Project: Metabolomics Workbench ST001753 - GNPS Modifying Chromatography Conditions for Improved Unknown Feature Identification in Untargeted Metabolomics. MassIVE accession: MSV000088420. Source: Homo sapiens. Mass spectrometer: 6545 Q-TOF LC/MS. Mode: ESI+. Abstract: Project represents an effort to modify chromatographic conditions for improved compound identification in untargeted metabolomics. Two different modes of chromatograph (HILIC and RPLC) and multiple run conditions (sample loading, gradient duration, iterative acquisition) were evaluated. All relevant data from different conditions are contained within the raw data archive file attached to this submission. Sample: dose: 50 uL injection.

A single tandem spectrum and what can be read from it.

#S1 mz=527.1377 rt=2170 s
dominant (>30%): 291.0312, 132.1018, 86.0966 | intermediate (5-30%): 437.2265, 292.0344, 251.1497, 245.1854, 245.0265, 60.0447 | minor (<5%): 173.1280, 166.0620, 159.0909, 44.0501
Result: Small ions: 132.1018 C6H14NO2+, 86.0966 C5H12N+, 60.0447 C2H6NO+. No confident formula. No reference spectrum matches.
